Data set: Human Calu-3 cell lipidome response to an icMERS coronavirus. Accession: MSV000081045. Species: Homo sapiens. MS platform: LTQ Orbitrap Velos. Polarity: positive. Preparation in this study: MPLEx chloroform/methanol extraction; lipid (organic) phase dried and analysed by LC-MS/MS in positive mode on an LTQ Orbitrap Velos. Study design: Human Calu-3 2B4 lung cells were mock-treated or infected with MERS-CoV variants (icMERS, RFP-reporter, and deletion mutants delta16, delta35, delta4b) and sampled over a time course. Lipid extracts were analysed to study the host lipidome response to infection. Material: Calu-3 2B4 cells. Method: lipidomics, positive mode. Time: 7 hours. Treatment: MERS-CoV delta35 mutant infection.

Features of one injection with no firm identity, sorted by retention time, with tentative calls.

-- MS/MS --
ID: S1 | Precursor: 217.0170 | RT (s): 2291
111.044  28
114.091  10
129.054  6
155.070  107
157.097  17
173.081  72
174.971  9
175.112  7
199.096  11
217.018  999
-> Fragments with one fitting formula: 111.044 C6H7O2+.

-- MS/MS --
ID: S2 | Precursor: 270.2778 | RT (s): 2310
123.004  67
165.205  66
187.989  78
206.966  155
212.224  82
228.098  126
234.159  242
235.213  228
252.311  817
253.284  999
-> The ion is C17H36NO+. A better scan would help confirm this. Much of the strong signal is not assigned to this ion.

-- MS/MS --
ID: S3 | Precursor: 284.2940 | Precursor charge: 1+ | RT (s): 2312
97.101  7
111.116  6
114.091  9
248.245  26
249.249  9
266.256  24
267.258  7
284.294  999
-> Best ion formula, uncertain: C18H38NO+.

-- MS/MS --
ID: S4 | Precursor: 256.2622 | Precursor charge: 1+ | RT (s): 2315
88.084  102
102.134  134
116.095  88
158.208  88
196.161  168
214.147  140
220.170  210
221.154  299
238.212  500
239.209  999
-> Best ion formula, uncertain: C16H34NO+. May be an in-source fragment. Much of the strong signal is not assigned to this ion.

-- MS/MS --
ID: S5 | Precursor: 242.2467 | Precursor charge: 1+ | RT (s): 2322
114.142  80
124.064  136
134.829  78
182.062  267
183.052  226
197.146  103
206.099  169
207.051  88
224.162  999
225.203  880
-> Best ion formula, uncertain: C15H32NO+. A better scan would help confirm this. Much of the strong signal is not assigned to this ion.

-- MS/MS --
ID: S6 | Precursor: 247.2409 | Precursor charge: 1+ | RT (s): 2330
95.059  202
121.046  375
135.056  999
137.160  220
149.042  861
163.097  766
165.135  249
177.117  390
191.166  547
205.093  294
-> The ion is C18H31+. A better scan would help confirm this. Much of the strong signal is not assigned to this ion.

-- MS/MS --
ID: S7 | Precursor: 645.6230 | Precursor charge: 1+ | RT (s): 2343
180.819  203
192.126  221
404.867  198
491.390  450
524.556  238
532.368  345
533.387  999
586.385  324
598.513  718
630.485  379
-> The ion is C40H82N2NaO2+. This ion alone may not settle the call.

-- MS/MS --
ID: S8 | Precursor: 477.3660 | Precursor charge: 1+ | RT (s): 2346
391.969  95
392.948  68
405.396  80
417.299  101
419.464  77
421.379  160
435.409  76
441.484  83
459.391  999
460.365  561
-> Best ion formula, uncertain: C28H49N2O4+. A better scan would help confirm this.

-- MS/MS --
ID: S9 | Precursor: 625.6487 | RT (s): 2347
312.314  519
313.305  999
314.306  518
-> Best ion formula, uncertain: C40H83N2O2+. The selected precursor is its M+2 isotope peak.

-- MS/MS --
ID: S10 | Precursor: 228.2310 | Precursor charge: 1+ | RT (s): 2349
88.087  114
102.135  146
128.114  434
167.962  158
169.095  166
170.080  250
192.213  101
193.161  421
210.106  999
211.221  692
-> Best ion formula, uncertain: C14H30NO+. Much of the strong signal is not assigned to this ion.

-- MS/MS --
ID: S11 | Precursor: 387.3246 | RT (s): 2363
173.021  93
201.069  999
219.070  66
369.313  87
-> Formula candidates: C26H43O2+ (45% of fragment height).

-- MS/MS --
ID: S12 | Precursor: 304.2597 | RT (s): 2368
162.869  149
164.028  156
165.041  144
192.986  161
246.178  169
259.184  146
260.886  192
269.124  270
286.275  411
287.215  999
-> The ion is C18H35NNaO+. This ion alone may not settle the call. Much of the strong signal is not assigned to this ion.

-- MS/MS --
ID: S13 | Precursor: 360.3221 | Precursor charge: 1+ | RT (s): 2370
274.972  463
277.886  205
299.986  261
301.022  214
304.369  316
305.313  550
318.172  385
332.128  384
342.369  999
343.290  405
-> The ion is C22H43NNaO+. This ion alone may not settle the call.

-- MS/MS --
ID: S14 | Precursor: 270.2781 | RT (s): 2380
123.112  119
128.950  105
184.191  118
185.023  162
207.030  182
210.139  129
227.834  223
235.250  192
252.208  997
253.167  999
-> Best ion formula, uncertain: C17H36NO+. A better scan would help confirm this. Much of the strong signal is not assigned to this ion.

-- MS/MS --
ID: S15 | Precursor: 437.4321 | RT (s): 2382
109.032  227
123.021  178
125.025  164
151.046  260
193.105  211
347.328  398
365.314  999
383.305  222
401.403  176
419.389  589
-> Best ion formula, uncertain: C29H57O2+. A better scan would help confirm this. Much of the strong signal is not assigned to this ion.

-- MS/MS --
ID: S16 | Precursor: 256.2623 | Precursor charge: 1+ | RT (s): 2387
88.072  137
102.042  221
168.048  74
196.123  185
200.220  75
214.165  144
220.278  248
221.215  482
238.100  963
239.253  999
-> Best ion formula, uncertain: C16H34NO+. A better scan would help confirm this. Much of the strong signal is not assigned to this ion.

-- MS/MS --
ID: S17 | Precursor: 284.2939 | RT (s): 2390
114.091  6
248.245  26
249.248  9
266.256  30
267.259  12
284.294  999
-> Best ion formula, uncertain: C18H38NO+.

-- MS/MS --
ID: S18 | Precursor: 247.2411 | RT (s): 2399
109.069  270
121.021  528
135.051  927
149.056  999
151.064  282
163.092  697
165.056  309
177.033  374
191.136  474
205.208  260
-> The ion is C18H31+. A better scan would help confirm this. Much of the strong signal is not assigned to this ion.

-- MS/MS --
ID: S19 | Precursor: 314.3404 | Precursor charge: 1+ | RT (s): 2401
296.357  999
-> Best ion formula, uncertain: C20H44NO+. A better scan would help confirm this.

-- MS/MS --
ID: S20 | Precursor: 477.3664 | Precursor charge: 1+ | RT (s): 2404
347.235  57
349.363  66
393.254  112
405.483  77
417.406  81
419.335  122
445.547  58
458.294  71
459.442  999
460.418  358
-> Best ion formula, uncertain: C28H49N2O4+. A better scan would help confirm this.

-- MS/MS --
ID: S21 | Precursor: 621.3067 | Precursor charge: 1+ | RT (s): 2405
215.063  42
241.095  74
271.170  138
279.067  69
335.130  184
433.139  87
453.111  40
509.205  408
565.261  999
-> The ion is C33H51O7P2+. A better scan would help confirm this.

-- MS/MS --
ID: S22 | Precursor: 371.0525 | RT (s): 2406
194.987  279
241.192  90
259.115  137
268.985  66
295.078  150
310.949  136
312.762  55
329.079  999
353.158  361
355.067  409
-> Reads as metal adduct ion. A better scan would help confirm this.

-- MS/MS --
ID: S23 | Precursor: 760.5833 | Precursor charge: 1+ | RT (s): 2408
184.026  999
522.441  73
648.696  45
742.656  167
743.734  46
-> Best ion formula, uncertain: C42H83NO8P+. A better scan would help confirm this. Much of the strong signal is not assigned to this ion.

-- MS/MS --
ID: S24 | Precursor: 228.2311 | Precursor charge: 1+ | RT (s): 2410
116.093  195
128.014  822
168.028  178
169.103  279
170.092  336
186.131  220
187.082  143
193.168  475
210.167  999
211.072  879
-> Best ion formula, uncertain: C14H30NO+. Much of the strong signal is not assigned to this ion.

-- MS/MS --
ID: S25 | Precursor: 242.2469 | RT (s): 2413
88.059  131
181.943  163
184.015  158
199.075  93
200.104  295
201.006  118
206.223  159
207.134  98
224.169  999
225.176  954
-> Best ion formula, uncertain: C15H32NO+. A better scan would help confirm this. Much of the strong signal is not assigned to this ion.

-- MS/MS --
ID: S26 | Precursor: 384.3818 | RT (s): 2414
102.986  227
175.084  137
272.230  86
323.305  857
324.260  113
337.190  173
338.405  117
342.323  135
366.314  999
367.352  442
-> Best ion formula, uncertain: C24H50NO2+. Much of the strong signal is not assigned to this ion.

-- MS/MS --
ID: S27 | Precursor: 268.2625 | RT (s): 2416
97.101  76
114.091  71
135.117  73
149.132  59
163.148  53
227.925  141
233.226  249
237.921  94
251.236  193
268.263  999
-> Tentatively the lipid FA 17:1 amide (C17H33NO, [M+H]+).
Fragment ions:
m/z 268.263 C17H34NO+ precursor
m/z 251.236 C17H31O+ loss of NH3
m/z 233.226 C17H29+ loss of H2O + NH3
m/z 135.117 C10H15+ loss of C7H19NO
m/z 114.091 C6H12NO+ loss of C11H22
m/z 97.101 C7H13+ loss of C10H21NO

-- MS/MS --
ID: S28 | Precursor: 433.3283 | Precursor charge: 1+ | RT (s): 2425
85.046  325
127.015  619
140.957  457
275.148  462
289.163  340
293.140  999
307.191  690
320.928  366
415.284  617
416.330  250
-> Best ion formula, uncertain: C27H45O4+. Much of the strong signal is not assigned to this ion.

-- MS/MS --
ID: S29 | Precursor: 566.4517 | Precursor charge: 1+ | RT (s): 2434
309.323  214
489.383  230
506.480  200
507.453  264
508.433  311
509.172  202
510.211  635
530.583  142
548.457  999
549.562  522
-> The ion is C30H65NO6P+. A better scan would help confirm this.

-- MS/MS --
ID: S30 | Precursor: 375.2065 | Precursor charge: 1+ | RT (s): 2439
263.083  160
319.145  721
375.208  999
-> Best ion formula, uncertain: C22H32O3P+. Likely class: Benzene and substituted derivatives.
Fragment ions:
m/z 375.208 C22H32O3P+ precursor
m/z 319.145 C18H24O3P+ loss of C4H8
m/z 263.083 C14H16O3P+ loss of C8H16
Structure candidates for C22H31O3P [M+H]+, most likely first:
7% bis(2-tert-butyl-4-methylphenyl) hydrogen phosphite, Cc1ccc(OP(O)Oc2ccc(C)cc2C(C)(C)C)c(C(C)(C)C)c1
5% bis(4-tert-butyl-2-methylphenyl) hydrogen phosphite, Cc1cc(C(C)(C)C)ccc1OP(O)Oc1ccc(C(C)(C)C)cc1C
88% none of these
